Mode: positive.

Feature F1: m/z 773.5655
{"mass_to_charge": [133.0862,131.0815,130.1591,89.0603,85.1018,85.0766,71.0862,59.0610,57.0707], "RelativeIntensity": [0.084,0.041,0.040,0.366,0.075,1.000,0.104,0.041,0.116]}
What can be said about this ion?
Fragments with one fitting formula: 133.0862 C6H13O3+, 89.0603 C4H9O2+, 85.1018 C6H13+, 85.0766 C4H9N2+, 71.0862 C5H11+. It comes off at 9.0 min.

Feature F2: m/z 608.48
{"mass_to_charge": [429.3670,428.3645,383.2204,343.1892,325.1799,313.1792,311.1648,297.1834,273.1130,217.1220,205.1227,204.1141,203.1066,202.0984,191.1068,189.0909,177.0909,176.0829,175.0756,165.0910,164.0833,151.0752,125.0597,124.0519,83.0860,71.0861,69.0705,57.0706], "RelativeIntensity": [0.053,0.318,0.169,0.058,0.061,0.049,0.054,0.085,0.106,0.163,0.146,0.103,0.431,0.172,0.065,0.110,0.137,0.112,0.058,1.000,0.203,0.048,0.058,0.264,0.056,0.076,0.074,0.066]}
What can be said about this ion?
Fragments with one fitting formula: 125.0597 C7H9O2+, 83.0860 C6H11+, 71.0861 C5H11+, 69.0705 C5H9+. It comes off at 11.0 min.

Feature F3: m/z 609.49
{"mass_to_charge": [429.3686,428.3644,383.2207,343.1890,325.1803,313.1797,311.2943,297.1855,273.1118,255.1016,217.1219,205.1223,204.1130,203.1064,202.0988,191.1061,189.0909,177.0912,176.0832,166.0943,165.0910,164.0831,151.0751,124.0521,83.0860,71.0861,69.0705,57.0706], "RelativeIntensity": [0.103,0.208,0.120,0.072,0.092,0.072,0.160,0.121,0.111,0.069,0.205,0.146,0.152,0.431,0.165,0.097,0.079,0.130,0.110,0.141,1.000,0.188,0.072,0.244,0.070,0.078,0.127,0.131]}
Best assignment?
Fragments with one fitting formula: 83.0860 C6H11+, 71.0861 C5H11+, 69.0705 C5H9+. It comes off at 11.0 min.

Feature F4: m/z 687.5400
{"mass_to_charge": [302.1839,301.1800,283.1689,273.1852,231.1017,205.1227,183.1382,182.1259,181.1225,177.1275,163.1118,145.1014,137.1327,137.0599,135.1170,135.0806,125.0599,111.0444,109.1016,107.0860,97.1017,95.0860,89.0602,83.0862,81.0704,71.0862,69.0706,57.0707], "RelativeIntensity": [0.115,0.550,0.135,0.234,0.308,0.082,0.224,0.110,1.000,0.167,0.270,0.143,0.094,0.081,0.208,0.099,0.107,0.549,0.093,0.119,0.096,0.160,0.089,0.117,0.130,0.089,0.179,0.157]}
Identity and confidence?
Fragments with one fitting formula: 163.1118 C11H15O+, 145.1014 C11H13+, 137.1327 C10H17+, 135.1170 C10H15+, 135.0806 C9H11O+, 125.0599 C7H9O2+, 111.0444 C6H7O2+, 109.1016 C8H13+, 107.0860 C8H11+, 97.1017 C7H13+, 95.0860 C7H11+, 89.0602 C4H9O2+, 83.0862 C6H11+, 81.0704 C6H9+, 71.0862 C5H11+, 69.0706 C5H9+. It comes off at 9.0 min.

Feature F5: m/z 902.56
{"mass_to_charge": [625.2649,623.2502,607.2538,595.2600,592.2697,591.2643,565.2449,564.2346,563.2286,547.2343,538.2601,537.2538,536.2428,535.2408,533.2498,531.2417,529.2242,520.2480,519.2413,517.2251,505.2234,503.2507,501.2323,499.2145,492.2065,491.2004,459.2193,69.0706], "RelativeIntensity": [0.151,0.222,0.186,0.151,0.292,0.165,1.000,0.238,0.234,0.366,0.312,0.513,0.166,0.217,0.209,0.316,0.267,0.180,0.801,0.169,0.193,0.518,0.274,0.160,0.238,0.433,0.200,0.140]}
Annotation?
Fragments with one fitting formula: 69.0706 C5H9+. It comes off at 9.7 min.

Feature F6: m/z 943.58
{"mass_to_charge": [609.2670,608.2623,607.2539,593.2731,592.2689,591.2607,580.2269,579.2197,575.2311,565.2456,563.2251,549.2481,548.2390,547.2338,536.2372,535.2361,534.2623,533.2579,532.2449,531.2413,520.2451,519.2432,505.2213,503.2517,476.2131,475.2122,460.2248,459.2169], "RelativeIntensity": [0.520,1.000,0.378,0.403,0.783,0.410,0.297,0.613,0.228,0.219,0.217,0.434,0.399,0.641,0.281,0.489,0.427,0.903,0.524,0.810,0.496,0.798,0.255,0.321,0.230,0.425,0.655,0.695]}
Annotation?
No confident match or formula. It comes off at 9.8 min.

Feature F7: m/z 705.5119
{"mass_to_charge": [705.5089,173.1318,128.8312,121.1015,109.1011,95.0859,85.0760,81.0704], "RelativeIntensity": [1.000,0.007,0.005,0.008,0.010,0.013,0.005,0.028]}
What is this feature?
Fragments with one fitting formula: 109.1011 C8H13+, 95.0859 C7H11+, 85.0760 C4H9N2+, 81.0704 C6H9+. It comes off at 10.9 min.

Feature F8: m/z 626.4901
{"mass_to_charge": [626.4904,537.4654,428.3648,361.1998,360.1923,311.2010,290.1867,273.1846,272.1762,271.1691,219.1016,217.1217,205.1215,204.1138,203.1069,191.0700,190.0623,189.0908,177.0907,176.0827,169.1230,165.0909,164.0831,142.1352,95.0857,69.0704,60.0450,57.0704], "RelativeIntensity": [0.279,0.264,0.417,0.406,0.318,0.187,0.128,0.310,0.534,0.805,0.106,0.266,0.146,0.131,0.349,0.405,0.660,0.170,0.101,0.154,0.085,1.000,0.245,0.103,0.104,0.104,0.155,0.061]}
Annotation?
Fragments with one fitting formula: 169.1230 C10H17O2+, 95.0857 C7H11+, 69.0704 C5H9+, 60.0450 C2H6NO+, 57.0704 C4H9+. It comes off at 10.6 min.

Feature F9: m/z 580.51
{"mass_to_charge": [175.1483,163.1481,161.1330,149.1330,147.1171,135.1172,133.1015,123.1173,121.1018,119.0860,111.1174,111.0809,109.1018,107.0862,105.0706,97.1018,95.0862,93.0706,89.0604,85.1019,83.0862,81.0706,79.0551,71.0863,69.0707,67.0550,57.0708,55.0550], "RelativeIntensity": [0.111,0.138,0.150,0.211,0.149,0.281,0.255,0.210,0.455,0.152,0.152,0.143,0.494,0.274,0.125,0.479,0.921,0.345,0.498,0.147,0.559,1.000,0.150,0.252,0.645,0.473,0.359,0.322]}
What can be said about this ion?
Fragments with one fitting formula: 163.1481 C12H19+, 161.1330 C12H17+, 149.1330 C11H17+, 147.1171 C11H15+, 135.1172 C10H15+, 133.1015 C10H13+, 123.1173 C9H15+, 119.0860 C9H11+, 111.1174 C8H15+, 111.0809 C7H11O+, 109.1018 C8H13+, 107.0862 C8H11+, 105.0706 C8H9+, 97.1018 C7H13+, 95.0862 C7H11+, 93.0706 C7H9+, 89.0604 C4H9O2+, 83.0862 C6H11+. It comes off at 8.8 min.

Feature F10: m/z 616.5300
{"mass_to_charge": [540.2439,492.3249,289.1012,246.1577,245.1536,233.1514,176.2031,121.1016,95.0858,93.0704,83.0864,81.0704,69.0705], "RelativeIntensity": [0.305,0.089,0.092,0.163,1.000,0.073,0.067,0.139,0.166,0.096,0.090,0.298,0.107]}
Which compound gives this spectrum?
Fragments with one fitting formula: 95.0858 C7H11+, 93.0704 C7H9+, 81.0704 C6H9+, 69.0705 C5H9+. It comes off at 10.0 min.

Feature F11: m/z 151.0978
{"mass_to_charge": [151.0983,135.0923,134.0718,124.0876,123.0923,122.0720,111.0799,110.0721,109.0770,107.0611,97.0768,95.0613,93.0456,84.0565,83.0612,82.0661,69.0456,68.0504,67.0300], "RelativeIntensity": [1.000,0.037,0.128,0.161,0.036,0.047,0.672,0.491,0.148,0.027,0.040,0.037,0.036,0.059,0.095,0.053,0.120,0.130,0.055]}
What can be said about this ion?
Fragments with one fitting formula: 134.0718 C7H8N3+, 124.0876 C6H10N3+, 123.0923 C7H11N2+, 122.0720 C6H8N3+. It comes off at 8.7 min.

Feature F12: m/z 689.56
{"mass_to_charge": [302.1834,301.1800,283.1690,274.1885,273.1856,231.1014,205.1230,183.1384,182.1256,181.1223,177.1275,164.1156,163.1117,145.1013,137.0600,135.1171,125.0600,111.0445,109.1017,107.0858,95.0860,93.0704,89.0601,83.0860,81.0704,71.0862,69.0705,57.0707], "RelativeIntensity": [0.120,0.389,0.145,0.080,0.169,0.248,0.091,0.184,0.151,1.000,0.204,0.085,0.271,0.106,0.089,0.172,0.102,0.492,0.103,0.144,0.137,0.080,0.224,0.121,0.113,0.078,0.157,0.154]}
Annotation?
Fragments with one fitting formula: 163.1117 C11H15O+, 145.1013 C11H13+, 135.1171 C10H15+, 125.0600 C7H9O2+, 111.0445 C6H7O2+, 109.1017 C8H13+, 107.0858 C8H11+, 95.0860 C7H11+, 93.0704 C7H9+, 89.0601 C4H9O2+, 83.0860 C6H11+, 81.0704 C6H9+, 69.0705 C5H9+. It comes off at 9.0 min.

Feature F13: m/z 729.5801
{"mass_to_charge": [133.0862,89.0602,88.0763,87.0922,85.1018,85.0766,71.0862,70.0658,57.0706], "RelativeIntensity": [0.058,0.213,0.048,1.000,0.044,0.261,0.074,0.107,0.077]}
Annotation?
Fragments with one fitting formula: 133.0862 C6H13O3+, 89.0602 C4H9O2+, 87.0922 C4H11N2+, 85.0766 C4H9N2+, 71.0862 C5H11+. It comes off at 9.0 min.

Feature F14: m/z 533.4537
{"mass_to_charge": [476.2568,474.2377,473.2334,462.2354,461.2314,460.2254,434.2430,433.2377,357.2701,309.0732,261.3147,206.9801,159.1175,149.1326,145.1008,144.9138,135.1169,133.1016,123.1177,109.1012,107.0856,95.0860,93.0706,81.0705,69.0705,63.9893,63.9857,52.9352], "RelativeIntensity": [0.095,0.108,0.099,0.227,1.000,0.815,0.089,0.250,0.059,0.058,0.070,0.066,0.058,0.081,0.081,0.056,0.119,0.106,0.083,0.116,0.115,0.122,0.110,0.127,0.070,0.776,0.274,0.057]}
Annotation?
Fragments with one fitting formula: 159.1175 C12H15+, 149.1326 C11H17+, 135.1169 C10H15+, 133.1016 C10H13+, 109.1012 C8H13+, 107.0856 C8H11+, 95.0860 C7H11+, 93.0706 C7H9+, 81.0705 C6H9+, 69.0705 C5H9+. It comes off at 10.3 min.

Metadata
Sample origin: Euphorbiaceae
Acquired on: Q-Exactive Plus
Preparation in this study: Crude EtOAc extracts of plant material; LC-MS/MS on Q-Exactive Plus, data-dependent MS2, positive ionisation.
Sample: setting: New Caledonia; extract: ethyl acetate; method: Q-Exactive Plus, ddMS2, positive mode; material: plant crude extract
Study: New Caledonian Euphorbiaceae part2
